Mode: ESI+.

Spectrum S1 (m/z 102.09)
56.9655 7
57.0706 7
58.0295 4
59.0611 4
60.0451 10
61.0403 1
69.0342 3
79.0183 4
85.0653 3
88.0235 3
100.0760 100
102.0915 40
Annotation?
Fragments with one fitting formula: 100.0760 C5H10NO+. No formula scored well. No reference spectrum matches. Elutes at 8.9 min.

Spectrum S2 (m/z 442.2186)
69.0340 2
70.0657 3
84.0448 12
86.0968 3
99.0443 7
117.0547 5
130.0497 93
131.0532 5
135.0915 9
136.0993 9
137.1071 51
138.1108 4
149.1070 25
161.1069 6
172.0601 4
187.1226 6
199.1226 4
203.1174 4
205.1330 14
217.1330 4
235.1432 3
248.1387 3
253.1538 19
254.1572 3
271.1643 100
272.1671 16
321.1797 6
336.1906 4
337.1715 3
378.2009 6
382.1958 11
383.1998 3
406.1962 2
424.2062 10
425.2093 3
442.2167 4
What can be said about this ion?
Fragments with one fitting formula: 149.1070 C9H13N2+, 137.1071 C8H13N2+, 135.0915 C8H11N2+, 130.0497 C5H8NO3+, 117.0547 C5H9O3+, 99.0443 C5H7O2+, 84.0448 C4H6NO+. No formula scored well. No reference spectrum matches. Elutes at 8.8 min.

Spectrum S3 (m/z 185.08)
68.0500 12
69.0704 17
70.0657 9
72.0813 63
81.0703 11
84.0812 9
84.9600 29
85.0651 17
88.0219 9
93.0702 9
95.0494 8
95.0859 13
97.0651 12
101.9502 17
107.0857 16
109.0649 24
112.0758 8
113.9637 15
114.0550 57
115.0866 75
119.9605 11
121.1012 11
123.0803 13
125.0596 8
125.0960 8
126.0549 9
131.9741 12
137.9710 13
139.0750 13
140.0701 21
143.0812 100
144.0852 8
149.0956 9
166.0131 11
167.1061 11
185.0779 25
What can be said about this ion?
Fragments with one fitting formula: 143.0812 C6H11N2O2+, 115.0866 C5H11N2O+, 114.0550 C5H8NO2+, 112.0758 C6H10NO+, 109.0649 C7H9O+, 107.0857 C8H11+, 97.0651 C6H9O+, 95.0859 C7H11+, 95.0494 C6H7O+, 93.0702 C7H9+, 85.0651 C5H9O+, 81.0703 C6H9+, 69.0704 C5H9+, 68.0500 C4H6N+. No formula scored well. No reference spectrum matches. Elutes at 8.8 min.

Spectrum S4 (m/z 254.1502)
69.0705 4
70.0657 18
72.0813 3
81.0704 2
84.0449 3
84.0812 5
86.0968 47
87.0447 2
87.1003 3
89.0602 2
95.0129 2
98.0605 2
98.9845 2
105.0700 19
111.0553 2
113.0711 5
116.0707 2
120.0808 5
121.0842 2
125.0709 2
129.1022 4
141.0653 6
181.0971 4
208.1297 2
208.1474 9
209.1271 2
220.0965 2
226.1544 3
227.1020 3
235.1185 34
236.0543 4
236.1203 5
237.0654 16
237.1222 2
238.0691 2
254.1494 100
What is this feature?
Fragments with one fitting formula: 120.0808 C8H10N+, 116.0707 C5H10NO2+, 113.0711 C5H9N2O+, 111.0553 C5H7N2O+, 105.0700 C8H9+, 86.0968 C5H12N+, 84.0812 C5H10N+, 84.0449 C4H6NO+, 72.0813 C4H10N+, 70.0657 C4H8N+, 69.0705 C5H9+. Commonly read as 86.0968 (leucine or isoleucine immonium), 70.0657 (proline immonium), though other structures fit. No formula scored well. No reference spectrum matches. Elutes at 8.8 min.

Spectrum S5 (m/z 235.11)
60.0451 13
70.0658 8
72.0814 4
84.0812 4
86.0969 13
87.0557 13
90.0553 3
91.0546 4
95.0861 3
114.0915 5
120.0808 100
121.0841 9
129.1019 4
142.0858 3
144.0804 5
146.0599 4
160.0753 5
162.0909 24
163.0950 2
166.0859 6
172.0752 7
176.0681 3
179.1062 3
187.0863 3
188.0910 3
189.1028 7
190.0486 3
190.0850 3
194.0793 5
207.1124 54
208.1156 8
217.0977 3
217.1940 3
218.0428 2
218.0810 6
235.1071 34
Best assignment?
Fragments with one fitting formula: 87.0557 C3H7N2O+, 86.0969 C5H12N+, 70.0658 C4H8N+, 60.0451 C2H6NO+. No formula scored well. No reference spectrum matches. Elutes at 8.9 min.

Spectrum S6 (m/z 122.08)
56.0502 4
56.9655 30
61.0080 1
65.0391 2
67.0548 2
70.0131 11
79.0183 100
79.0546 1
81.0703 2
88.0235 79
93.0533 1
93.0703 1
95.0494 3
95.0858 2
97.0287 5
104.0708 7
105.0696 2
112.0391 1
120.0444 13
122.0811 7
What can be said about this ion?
Fragments with one fitting formula: 104.0708 C4H10NO2+. No formula scored well. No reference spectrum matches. Elutes at 8.9 min.

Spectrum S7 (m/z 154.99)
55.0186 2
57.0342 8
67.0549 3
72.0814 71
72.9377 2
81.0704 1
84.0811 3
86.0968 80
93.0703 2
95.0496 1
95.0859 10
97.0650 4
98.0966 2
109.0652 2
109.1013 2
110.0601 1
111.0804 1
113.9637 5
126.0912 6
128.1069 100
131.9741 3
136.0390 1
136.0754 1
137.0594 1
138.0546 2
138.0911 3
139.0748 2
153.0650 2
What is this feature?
Probably not a sample metabolite as such: iron adduct ion, FeC4H7N2O+. A better scan would help confirm this. Elutes at 9.0 min.

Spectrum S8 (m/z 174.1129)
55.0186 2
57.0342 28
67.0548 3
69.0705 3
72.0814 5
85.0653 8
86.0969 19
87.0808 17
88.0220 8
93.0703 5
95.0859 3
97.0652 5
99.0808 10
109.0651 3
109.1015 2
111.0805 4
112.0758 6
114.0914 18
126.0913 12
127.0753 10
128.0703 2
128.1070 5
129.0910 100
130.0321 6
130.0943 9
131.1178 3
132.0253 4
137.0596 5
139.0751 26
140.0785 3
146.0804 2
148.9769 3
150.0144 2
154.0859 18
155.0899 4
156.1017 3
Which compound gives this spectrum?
Fragments with one fitting formula: 114.0914 C6H12NO+, 112.0758 C6H10NO+, 99.0808 C6H11O+, 87.0808 C5H11O+, 86.0969 C5H12N+, 85.0653 C5H9O+, 72.0814 C4H10N+, 57.0342 C3H5O+. Commonly read as 86.0969 (leucine or isoleucine immonium), though other structures fit. No formula scored well. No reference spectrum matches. Elutes at 8.8 min.

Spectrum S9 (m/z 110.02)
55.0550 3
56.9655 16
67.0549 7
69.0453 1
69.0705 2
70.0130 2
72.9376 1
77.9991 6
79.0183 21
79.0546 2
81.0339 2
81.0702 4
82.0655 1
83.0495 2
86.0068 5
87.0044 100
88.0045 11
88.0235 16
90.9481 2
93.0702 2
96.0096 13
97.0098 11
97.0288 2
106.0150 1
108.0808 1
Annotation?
No formula scored well. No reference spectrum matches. Elutes at 9.1 min.

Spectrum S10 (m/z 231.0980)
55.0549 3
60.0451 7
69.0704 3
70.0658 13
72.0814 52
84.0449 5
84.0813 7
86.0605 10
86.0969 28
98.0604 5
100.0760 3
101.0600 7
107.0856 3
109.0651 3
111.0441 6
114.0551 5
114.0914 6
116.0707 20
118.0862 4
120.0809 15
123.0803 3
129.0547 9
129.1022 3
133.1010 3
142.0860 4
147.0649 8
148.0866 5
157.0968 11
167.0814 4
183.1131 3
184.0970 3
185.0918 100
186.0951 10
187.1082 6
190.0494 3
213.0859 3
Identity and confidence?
Fragments with one fitting formula: 129.0547 C6H9O3+, 116.0707 C5H10NO2+, 114.0914 C6H12NO+, 114.0551 C5H8NO2+, 111.0441 C6H7O2+, 101.0600 C5H9O2+, 98.0604 C5H8NO+, 86.0969 C5H12N+, 86.0605 C4H8NO+, 84.0813 C5H10N+, 84.0449 C4H6NO+, 72.0814 C4H10N+, 70.0658 C4H8N+, 60.0451 C2H6NO+. Commonly read as 86.0969 (leucine or isoleucine immonium), though other structures fit. No formula scored well. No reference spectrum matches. Elutes at 8.8 min.

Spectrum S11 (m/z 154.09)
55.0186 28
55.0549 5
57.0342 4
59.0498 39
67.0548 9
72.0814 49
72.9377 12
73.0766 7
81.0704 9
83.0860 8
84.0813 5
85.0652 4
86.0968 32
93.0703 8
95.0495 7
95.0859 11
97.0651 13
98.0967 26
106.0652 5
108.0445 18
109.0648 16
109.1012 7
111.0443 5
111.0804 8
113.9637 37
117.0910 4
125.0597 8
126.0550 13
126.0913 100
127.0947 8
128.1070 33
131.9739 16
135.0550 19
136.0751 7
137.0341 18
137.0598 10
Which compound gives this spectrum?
No formula scored well. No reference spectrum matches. Elutes at 8.8 min.

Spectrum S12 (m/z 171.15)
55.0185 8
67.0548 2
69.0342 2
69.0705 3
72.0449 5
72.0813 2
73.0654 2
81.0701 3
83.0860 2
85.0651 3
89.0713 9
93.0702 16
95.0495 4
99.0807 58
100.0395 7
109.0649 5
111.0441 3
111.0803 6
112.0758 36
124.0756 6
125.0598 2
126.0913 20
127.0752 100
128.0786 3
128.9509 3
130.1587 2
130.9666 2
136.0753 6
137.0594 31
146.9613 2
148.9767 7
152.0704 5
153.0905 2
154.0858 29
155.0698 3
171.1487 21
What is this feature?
Fragments with one fitting formula: 112.0758 C6H10NO+, 99.0807 C6H11O+, 89.0713 C3H9N2O+, 72.0449 C3H6NO+, 55.0185 C3H3O+. No formula scored well. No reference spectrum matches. Elutes at 8.9 min.

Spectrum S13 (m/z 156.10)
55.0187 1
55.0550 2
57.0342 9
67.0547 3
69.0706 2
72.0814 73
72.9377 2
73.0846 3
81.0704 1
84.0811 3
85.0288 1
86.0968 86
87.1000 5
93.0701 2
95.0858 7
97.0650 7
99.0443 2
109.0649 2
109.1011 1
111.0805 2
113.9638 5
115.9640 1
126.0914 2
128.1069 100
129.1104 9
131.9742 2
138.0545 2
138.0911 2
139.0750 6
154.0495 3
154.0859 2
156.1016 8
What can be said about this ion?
Fragments with one fitting formula: 86.0968 C5H12N+, 72.0814 C4H10N+. Commonly read as 86.0968 (leucine or isoleucine immonium), though other structures fit. No formula scored well. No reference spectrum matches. Elutes at 9.0 min.

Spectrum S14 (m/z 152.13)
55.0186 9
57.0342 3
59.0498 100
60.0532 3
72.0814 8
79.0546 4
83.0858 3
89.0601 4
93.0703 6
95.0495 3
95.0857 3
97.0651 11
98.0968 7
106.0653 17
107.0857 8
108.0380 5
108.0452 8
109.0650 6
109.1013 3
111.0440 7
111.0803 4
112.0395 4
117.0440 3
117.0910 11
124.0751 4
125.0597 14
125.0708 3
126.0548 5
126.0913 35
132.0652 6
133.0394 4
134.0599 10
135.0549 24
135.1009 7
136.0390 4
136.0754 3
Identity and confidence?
Fragments with one fitting formula: 107.0857 C8H11+, 98.0968 C6H12N+, 93.0703 C7H9+. No formula scored well. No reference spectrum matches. Elutes at 8.8 min.

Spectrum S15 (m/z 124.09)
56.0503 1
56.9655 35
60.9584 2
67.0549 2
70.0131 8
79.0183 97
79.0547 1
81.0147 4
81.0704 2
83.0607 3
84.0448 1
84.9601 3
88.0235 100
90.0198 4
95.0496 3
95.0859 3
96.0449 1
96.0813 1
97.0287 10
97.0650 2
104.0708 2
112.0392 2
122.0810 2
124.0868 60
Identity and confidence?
No formula scored well. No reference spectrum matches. Elutes at 9.0 min.

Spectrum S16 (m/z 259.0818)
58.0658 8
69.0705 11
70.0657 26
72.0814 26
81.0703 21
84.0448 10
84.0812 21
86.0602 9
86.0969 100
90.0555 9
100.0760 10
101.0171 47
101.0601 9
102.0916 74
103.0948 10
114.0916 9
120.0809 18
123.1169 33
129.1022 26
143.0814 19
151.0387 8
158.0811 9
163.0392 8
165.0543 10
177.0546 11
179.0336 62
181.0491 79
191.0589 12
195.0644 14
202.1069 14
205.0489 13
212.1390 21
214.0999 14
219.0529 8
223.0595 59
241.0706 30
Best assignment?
Fragments with one fitting formula: 143.0814 C6H11N2O2+, 120.0809 C8H10N+, 101.0601 C5H9O2+, 100.0760 C5H10NO+, 90.0555 C3H8NO2+, 86.0602 C4H8NO+, 84.0812 C5H10N+, 84.0448 C4H6NO+, 81.0703 C6H9+, 72.0814 C4H10N+, 70.0657 C4H8N+, 69.0705 C5H9+, 58.0658 C3H8N+. Commonly read as 120.0809 (phenylalanine immonium), 84.0812 (lysine or pipecolate immonium), 70.0657 (proline immonium), though other structures fit. No formula scored well. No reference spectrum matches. Elutes at 8.8 min.

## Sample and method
Source: Nostoc punctiforme
Acquired on: Q Exactive
Preparation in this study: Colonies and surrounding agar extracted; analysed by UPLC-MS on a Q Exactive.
This injection: strain: ATCC 29133 (PCC 73102); extract: colony and surrounding agar; genotype: wild type; medium: BG110 agar (no nitrogen)
Data set: Nostoc punctiforme ATCC 29133
Repository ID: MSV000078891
